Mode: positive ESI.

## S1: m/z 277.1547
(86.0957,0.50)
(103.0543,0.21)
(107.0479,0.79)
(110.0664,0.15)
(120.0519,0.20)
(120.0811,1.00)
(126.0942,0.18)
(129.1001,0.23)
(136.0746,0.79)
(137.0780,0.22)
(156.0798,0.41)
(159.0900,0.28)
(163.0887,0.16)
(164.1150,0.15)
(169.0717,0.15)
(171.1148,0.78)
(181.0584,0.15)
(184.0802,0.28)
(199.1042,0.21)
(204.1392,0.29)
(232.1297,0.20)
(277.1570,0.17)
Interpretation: Likely formula C15H20N2O3 ([M+H]+, ion C15H21N2O3+). tR 2.6 min.

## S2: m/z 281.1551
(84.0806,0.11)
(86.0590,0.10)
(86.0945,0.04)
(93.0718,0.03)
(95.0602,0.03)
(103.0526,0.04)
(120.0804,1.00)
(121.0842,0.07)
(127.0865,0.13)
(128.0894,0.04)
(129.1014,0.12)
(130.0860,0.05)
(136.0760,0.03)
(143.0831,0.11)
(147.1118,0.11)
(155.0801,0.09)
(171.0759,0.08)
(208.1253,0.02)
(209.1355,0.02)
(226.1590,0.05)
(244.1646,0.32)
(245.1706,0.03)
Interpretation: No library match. No confident formula. tR 2.3 min.

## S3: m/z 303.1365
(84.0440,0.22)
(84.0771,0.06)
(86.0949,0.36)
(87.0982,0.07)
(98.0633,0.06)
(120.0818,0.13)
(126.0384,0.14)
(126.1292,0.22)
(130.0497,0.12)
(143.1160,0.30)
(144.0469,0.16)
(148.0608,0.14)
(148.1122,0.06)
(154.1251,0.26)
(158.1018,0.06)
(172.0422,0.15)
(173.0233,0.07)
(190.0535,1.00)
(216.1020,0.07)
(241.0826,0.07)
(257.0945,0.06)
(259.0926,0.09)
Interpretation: Best ion formula, uncertain: C13H23N2O4S+. This scan alone may not settle the call. tR 2.6 min.
Annotated peaks: 257.0945 C11H17N2O3S+ loss of C2H6O; 216.1020 C13H14NO2+ loss of H9NO2S; 190.0535 C7H12NO3S+; 172.0422 C7H10NO2S+; 148.1122 C10H14N+; 148.0608 C5H10NO4+; 144.0469 C6H10NOS+; 130.0497 C5H8NO3+; 84.0440 C4H6NO+

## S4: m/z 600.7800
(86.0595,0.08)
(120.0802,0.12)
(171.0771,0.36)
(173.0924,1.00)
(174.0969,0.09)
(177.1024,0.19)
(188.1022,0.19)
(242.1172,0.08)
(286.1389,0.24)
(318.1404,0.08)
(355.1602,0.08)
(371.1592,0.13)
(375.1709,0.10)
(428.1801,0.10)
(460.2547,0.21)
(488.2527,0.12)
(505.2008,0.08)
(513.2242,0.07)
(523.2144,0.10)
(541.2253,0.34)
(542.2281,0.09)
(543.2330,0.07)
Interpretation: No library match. No confident formula. Low-mass fragments fit 120.0802 C8H10N+, 86.0595 C4H8NO+. tR 2.5 min.

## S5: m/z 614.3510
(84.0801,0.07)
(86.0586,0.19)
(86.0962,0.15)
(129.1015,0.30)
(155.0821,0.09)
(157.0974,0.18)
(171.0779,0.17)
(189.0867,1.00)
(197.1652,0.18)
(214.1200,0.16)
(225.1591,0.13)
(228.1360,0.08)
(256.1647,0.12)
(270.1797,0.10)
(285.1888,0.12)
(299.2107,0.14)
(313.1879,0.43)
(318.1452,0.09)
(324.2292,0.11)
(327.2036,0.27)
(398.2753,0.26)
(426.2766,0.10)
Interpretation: Likely formula C27H47N7O9 ([M+H]+, ion C27H48N7O9+). tR 2.5 min.
Annotated peaks: 426.2766 C25H36N3O3+; 327.2036 C15H27N4O4+; 324.2292 C17H30N3O3+; 313.1879 C14H25N4O4+; 299.2107 C19H27N2O+; 285.1888 C8H25N6O5+; 256.1647 C12H22N3O3+; 225.1591 C12H21N2O2+; 197.1652 C11H21N2O+; 189.0867 C7H13N2O4+; 157.0974 C7H13N2O2+; 155.0821 C7H11N2O2+; 129.1015 C6H13N2O+; 86.0962 C5H12N+; 84.0801 C5H10N+

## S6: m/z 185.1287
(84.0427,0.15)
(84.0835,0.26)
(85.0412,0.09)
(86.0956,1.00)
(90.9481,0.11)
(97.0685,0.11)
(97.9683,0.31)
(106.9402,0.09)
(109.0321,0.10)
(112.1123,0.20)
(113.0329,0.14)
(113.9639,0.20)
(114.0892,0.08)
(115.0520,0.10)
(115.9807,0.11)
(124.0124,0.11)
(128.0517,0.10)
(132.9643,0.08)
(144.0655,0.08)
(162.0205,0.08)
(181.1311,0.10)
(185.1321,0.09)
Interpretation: Best ion formula, uncertain: C9H17N2O2+. Much of the strong signal is not assigned to this ion. tR 2.5 min.

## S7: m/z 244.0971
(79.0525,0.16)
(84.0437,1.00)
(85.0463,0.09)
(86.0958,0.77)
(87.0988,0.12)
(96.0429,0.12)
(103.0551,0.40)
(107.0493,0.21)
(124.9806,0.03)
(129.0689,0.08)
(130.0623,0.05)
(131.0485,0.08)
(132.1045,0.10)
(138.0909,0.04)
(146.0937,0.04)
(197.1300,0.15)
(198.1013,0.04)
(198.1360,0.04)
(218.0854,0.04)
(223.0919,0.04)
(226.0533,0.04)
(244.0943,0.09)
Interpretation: Best ion formula, uncertain: C14H14NO3+. This ion alone may not settle the call. tR 2.5 min.
Annotated peaks: 244.0943 precursor; 131.0485 C9H7O+; 129.0689 C10H9+; 107.0493 C7H7O+; 103.0551 C8H7+; 84.0437 C4H6NO+

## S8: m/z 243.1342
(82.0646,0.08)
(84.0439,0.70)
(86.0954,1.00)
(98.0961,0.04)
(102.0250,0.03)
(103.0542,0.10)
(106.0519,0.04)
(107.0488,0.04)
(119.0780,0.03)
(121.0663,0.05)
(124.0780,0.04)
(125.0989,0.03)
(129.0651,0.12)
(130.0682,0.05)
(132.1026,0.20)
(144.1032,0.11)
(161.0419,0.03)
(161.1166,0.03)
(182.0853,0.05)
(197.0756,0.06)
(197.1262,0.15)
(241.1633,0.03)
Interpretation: Composition C11H19N2O4+; not identified further. This scan alone may not settle the call. tR 2.5 min.

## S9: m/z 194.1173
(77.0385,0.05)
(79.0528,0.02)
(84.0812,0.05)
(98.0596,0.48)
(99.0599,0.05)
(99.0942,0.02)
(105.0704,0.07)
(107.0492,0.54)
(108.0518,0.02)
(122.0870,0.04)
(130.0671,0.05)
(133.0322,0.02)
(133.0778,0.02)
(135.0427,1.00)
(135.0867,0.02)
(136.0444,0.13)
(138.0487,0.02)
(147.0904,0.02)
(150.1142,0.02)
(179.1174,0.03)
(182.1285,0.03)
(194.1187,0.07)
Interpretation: Composition C11H16NO2+; not identified further. This scan alone may not settle the call. tR 2.2 min.

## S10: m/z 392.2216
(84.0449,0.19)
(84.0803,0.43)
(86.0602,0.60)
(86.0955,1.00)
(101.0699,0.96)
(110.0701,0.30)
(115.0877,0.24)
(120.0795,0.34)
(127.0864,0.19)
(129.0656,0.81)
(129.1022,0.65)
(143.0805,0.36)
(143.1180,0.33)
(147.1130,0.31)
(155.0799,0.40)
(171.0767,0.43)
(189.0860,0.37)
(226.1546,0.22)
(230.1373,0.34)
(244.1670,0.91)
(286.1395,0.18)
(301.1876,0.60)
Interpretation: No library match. No confident formula. Low-mass fragments fit 143.1180 C7H15N2O+, 129.0656 C5H9N2O2+, 86.0955 C5H12N+, 86.0602 C4H8NO+, 84.0803 C5H10N+, 84.0449 C4H6NO+. tR 2.3 min.

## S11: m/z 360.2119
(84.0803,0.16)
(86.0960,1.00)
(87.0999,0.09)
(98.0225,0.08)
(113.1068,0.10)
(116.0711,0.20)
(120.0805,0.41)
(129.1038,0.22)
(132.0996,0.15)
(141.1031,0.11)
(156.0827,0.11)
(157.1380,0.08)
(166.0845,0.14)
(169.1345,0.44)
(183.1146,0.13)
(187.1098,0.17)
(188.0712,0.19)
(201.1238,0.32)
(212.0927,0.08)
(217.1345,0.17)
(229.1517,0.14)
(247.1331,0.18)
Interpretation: Best ion formula, uncertain: C16H30N3O6+. tR 2.5 min.
Annotated peaks: 247.1331 C15H19O3+; 217.1345 C13H17N2O+; 212.0927 C10H14NO4+; 201.1238 C9H17N2O3+; 188.0712 C11H10NO2+; 187.1098 C11H13N3+•; 169.1345 C9H17N2O+; 141.1031 C7H13N2O+; 120.0805 C8H10N+; 116.0711 C5H10NO2+; 113.1068 C6H13N2+; 86.0960 C5H12N+; 84.0803 C5H10N+
Ranked candidates for C16H29N3O6 [M+H]+: Leu-Asp-Ile, CCC(C)C(NC(=O)C(CC(=O)O)NC(=O)C(N)CC(C)C)C(=O)O: 15%; Asp-Ile-Leu, CCC(C)C(NC(=O)C(N)CC(=O)O)C(=O)NC(CC(C)C)C(=O)O: 11%; Leu-Asp-Leu, CC(C)CC(N)C(=O)NC(CC(=O)O)C(=O)NC(CC(C)C)C(=O)O: 7%; Ile-Asp-Ile, CCC(C)C(N)C(=O)NC(CC(=O)O)C(=O)NC(C(=O)O)C(C)CC: 5%; Asp-Ile-Ile, CCC(C)C(NC(=O)C(NC(=O)C(N)CC(=O)O)C(C)CC)C(=O)O: 5%; something else: 57%

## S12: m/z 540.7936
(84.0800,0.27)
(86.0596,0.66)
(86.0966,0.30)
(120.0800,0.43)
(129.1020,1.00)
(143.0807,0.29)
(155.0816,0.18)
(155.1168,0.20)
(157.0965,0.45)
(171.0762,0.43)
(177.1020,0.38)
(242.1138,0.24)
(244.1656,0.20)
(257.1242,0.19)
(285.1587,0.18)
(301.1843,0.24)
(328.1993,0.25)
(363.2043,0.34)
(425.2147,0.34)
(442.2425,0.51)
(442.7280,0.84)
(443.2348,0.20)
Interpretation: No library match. No confident formula. Low-mass fragments fit 171.0762 C7H11N2O3+, 143.0807 C6H11N2O2+, 120.0800 C8H10N+, 86.0966 C5H12N+, 86.0596 C4H8NO+, 84.0800 C5H10N+. tR 2.3 min.

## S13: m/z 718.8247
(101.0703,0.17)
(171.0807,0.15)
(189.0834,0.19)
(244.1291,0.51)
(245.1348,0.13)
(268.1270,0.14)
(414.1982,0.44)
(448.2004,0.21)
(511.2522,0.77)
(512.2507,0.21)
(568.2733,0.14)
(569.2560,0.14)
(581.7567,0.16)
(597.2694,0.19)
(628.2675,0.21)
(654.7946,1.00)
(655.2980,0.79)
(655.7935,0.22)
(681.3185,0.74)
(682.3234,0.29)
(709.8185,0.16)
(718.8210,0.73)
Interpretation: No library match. No confident formula. Low-mass fragments fit 101.0703 C4H9N2O+. tR 2.2 min.

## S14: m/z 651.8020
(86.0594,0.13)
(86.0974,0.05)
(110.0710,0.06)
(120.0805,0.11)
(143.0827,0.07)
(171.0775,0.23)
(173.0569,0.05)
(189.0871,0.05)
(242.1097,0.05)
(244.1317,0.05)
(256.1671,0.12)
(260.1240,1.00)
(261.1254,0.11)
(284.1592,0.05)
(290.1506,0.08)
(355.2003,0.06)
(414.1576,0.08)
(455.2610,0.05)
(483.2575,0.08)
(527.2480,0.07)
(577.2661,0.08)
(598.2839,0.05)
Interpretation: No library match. No confident formula. Low-mass fragments fit 120.0805 C8H10N+, 110.0710 C5H8N3+, 86.0594 C4H8NO+. tR 2.5 min.

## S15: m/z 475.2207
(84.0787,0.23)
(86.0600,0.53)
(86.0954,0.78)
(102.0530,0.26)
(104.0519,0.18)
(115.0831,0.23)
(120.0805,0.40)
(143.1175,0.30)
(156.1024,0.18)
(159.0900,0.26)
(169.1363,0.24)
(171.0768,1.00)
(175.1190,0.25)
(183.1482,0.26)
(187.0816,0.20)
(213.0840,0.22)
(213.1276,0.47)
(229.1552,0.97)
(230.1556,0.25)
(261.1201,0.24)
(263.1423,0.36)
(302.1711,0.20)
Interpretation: Likely formula C20H34N4O7S ([M+H]+, ion C20H35N4O7S+). This scan alone may not settle the call. tR 2.6 min.
Annotated peaks: 302.1711 C13H24N3O5+; 261.1201 C9H17N4O5+; 229.1552 C11H21N2O3+; 213.1276 C15H17O+; 187.0816 C6H11N4O3+; 183.1482 C10H19N2O+; 175.1190 C6H15N4O2+; 171.0768 C7H11N2O3+; 156.1024 C8H14NO2+; 143.1175 C7H15N2O+; 120.0805 C8H10N+; 104.0519 C4H10NS+; 86.0600 C4H8NO+
Ranked candidates for C20H34N4O7S [M+H]+: CCC(C)C(NC(=O)C1CCCN1C(=O)C(CCSC)NC(=O)C(N)CC(=O)O)C(=O)O (in silico): 8%; CSCCC(NC(=O)C(N)CC(=O)O)C(=O)N1CCCC1C(=O)NC(CC(C)C)C(=O)O (in silico): 3%; something else: 89%

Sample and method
Sample origin: Gardnerella vaginalis
Mass spectrometer: maXis
Study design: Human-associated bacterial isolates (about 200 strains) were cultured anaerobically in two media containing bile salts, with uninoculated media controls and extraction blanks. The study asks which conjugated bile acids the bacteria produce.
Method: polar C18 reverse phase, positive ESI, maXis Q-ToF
Strain: Gardnerella vaginalis JCP8522
Medium: fecal culture medium with bile salts
Extract: methanol
Time: 72 h anaerobic incubation
Material: bacterial culture
Data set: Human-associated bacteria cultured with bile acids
